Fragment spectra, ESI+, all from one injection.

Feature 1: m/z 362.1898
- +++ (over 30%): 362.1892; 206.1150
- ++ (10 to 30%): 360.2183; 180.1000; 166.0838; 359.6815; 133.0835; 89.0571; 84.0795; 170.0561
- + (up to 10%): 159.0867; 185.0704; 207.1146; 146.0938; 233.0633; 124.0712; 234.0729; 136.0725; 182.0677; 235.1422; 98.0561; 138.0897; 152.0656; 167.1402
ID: Small ions: 89.0571 C4H9O2+, 84.0795 C5H10N+. Commonly read as 89.0571 (polyethylene glycol unit), 84.0795 (lysine or pipecolate immonium), though other structures fit. It comes off at 3.5 min.

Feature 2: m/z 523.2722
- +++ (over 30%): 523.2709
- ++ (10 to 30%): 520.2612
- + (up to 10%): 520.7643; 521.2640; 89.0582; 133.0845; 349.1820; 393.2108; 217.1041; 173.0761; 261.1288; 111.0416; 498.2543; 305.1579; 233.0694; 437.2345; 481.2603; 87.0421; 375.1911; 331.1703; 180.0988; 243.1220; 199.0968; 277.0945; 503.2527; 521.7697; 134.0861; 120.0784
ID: Small ions: 89.0582 C4H9O2+, 87.0421 C4H7O2+. Commonly read as 89.0582 (polyethylene glycol unit), though other structures fit. It comes off at 3.6 min.

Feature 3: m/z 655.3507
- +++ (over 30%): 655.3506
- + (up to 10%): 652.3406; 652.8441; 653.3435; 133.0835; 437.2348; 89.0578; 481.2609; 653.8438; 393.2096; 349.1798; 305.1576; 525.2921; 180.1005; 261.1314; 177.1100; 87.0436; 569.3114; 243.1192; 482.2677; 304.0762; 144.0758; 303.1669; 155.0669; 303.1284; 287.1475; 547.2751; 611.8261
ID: Ion formula probably C30H55O15+. This scan alone may not settle the call. It comes off at 3.8 min.

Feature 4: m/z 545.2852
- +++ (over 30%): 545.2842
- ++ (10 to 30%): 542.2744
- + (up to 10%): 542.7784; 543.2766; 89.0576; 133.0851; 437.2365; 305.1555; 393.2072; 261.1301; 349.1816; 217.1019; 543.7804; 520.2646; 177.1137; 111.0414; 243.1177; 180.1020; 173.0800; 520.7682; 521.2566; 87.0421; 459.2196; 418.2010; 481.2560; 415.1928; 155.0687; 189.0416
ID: Small ions: 89.0576 C4H9O2+, 87.0421 C4H7O2+. Commonly read as 89.0576 (polyethylene glycol unit), though other structures fit. It comes off at 3.7 min.

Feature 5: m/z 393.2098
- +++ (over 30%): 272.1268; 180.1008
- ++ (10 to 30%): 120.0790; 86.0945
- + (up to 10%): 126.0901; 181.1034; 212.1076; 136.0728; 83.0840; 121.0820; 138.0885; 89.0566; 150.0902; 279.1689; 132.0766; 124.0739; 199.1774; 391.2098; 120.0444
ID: Small ions: 86.0945 C5H12N+, 83.0840 C6H11+. It comes off at 3.6 min.

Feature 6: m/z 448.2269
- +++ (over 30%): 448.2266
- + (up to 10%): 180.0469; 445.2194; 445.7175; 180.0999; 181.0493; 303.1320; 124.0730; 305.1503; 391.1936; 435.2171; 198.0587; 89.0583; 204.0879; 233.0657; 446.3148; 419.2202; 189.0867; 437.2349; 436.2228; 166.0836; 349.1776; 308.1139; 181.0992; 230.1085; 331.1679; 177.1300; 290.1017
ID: Small ions: 89.0583 C4H9O2+. Commonly read as 89.0583 (polyethylene glycol unit), though other structures fit. It comes off at 3.7 min.

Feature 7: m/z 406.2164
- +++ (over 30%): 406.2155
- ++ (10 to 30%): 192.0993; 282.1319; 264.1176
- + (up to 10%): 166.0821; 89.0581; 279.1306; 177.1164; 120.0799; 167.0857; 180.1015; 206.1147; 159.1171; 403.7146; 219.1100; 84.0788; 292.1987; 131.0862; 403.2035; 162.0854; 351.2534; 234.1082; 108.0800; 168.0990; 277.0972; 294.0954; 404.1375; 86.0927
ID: Small ions: 120.0799 C8H10N+, 89.0581 C4H9O2+, 84.0788 C5H10N+. Commonly read as 120.0799 (phenylalanine immonium), 89.0581 (polyethylene glycol unit), 84.0788 (lysine or pipecolate immonium), though other structures fit. It comes off at 3.7 min.

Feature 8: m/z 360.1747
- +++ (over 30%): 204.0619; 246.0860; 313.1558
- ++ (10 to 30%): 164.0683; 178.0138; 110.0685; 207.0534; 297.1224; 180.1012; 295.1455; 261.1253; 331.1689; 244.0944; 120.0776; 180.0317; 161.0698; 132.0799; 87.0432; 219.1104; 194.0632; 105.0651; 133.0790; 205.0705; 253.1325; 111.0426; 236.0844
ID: Small ions: 132.0799 C9H10N+, 87.0432 C4H7O2+. It comes off at 3.4 min.

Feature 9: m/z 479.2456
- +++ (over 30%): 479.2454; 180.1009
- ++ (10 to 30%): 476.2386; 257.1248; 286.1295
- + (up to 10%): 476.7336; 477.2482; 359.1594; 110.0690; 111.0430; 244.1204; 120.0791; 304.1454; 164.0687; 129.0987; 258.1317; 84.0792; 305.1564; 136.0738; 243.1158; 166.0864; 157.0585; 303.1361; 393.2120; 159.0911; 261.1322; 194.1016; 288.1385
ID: Small ions: 84.0792 C5H10N+. Commonly read as 84.0792 (lysine or pipecolate immonium), though other structures fit. It comes off at 3.5 min.

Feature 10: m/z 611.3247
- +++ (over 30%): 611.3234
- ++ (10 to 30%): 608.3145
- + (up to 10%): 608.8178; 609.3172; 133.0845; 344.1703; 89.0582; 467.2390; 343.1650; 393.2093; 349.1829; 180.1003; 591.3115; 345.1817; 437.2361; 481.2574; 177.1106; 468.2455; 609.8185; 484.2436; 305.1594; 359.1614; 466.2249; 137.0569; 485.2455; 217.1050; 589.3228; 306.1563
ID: Neutral losses: HF to 591.3115. Small ions: 89.0582 C4H9O2+. Commonly read as 89.0582 (polyethylene glycol unit), though other structures fit. It comes off at 3.8 min.

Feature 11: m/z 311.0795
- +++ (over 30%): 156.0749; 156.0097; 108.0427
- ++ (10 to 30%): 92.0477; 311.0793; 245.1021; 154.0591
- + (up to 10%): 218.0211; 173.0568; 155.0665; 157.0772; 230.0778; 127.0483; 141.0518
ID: [M+H]+ of C12H14N4O4S, probably Sulfadimethoxine, COc1cc(NS(=O)(=O)c2ccc(N)cc2)nc(OC)n1. Class: Benzene and substituted derivatives. It comes off at 3.8 min.
Possible structures for C12H14N4O4S [M+H]+ (probability): 0.79 Sulfadimethoxine, COc1cc(NS(=O)(=O)c2ccc(N)cc2)nc(OC)n1 | 0.09 sulphamoprine, COc1cc(OC)nc(NS(=O)(=O)c2ccc(N)cc2)n1 | 0.05 Sulfadoxine, COc1ncnc(NS(=O)(=O)c2ccc(N)cc2)c1OC | 0.07 none of these
Peak formulas, by exact mass: 311.0793: C12H15N4O4S+ (precursor) | 245.1021: C12H13N4O2+ | 218.0211: C6H8N3O4S+ (piece *S(=O)(=O)Nc1cc(OC)nc(OC)n1) | 156.0749: C6H10N3O2+ (piece *Nc1cc(OC)nc(OC)n1) | 156.0097: C6H6NO2S+ (piece *S(=O)(=O)c1ccc(N)cc1) | 154.0591: C6H8N3O2+ (piece *Nc1cc(OC)nc(OC)n1) | 127.0483: C5H7N2O2+ | 108.0427: C6H6NO+ | 92.0477: C6H6N+ (piece *c1ccc(N)cc1)

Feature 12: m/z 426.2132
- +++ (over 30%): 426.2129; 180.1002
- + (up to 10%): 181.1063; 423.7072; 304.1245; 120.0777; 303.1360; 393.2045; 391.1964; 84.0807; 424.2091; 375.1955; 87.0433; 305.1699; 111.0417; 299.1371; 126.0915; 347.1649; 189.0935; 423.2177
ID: Ion formula probably C22H28N5O4+. This scan alone may not settle the call. It comes off at 3.6 min.
Peak formulas, by exact mass: 304.1245: C15H18N3O4+ | 180.1002: C10H14NO2+ | 87.0433: C4H7O2+ | 84.0807: C5H10N+

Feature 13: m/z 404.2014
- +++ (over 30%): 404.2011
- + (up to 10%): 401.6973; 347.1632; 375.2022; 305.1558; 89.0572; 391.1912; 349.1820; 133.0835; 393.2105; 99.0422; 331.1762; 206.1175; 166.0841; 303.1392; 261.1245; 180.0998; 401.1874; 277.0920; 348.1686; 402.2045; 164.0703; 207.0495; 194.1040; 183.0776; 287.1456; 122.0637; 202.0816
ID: Ion formula probably C20H31NNaO6+. This ion alone may not settle the call. It comes off at 3.5 min.
Peak formulas, by exact mass: 404.2011: C20H31NNaO6+ (precursor) | 206.1175: C12H16NO2+ | 202.0816: C10H13NNaO2+ | 180.0998: C10H14NO2+ | 164.0703: C9H10NO2+ | 133.0835: C6H13O3+ | 89.0572: C4H9O2+

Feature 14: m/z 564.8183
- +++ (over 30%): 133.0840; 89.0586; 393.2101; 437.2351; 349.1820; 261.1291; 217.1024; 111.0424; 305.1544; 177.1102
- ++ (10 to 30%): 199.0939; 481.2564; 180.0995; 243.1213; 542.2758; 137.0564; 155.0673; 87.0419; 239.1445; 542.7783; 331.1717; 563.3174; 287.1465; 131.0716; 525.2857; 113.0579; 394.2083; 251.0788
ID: Small ions: 89.0586 C4H9O2+, 87.0419 C4H7O2+. Commonly read as 89.0586 (polyethylene glycol unit), though other structures fit. It comes off at 3.7 min.

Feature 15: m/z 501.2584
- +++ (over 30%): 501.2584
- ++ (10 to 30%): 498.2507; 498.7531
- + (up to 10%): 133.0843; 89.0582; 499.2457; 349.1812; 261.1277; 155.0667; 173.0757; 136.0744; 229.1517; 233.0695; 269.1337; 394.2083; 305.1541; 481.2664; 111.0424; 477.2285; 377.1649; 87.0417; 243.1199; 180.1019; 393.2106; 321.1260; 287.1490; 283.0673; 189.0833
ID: Small ions: 89.0582 C4H9O2+, 87.0417 C4H7O2+. Commonly read as 89.0582 (polyethylene glycol unit), though other structures fit. It comes off at 3.6 min.

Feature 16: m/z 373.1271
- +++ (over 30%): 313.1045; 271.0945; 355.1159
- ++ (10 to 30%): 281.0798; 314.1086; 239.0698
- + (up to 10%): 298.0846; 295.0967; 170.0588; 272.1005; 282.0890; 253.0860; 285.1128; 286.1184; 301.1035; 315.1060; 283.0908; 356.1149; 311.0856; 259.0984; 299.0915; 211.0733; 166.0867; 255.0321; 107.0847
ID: Ion formula probably C20H21O7+. It comes off at 3.8 min.
Peak formulas, by exact mass: 355.1159: C20H19O6+ | 313.1045: C18H17O5+ | 301.1035: C17H17O5+ | 295.0967: C18H15O4+ | 283.0908: C17H15O4+ | 281.0798: C17H13O4+ | 271.0945: C16H15O4+ | 253.0860: C16H13O3+ | 239.0698: C15H11O3+

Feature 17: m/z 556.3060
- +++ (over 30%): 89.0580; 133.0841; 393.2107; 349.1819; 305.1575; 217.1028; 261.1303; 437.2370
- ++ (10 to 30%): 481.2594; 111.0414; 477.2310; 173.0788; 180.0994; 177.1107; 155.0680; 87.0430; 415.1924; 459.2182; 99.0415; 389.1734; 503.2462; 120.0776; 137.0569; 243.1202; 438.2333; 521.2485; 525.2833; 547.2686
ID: Small ions: 89.0580 C4H9O2+, 87.0430 C4H7O2+. Commonly read as 89.0580 (polyethylene glycol unit), though other structures fit. Ranked ion formulas (unconfirmed): C28H46NO10+, score 0.10. It comes off at 3.7 min.

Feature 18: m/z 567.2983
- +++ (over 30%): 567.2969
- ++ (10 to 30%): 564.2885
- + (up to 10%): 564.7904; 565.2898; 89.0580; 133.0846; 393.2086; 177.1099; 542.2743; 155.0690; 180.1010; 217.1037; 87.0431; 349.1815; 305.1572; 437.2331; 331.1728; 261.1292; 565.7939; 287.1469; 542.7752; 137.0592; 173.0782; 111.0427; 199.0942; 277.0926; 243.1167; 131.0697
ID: Small ions: 89.0580 C4H9O2+, 87.0431 C4H7O2+. Commonly read as 89.0580 (polyethylene glycol unit), though other structures fit. It comes off at 3.7 min.

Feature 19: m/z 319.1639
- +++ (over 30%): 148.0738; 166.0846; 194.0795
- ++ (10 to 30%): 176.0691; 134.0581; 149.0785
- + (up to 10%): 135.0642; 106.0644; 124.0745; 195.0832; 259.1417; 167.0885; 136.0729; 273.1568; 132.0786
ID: Likely formula C17H22N2O4 ([M+H]+, ion C17H23N2O4+). It comes off at 3.8 min.
Peak formulas, by exact mass: 259.1417: C15H19N2O2+ | 194.0795: C10H12NO3+ | 176.0691: C10H10NO2+ | 166.0846: C9H12NO2+ | 148.0738: C9H10NO+ | 136.0729: C8H10NO+ | 134.0581: C8H8NO+ | 124.0745: C7H10NO+ | 106.0644: C7H8N+

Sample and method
Sample origin: Homo sapiens
Acquired on: maXis
Preparation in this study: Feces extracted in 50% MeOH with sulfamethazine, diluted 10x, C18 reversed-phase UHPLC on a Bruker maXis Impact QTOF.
Sample: clinical group: HIV infection with opioid and methamphetamine addiction; extract: 50% methanol; method: C18 RP-UHPLC, Bruker maXis Impact; treatment: no buffer; material: feces
Dataset: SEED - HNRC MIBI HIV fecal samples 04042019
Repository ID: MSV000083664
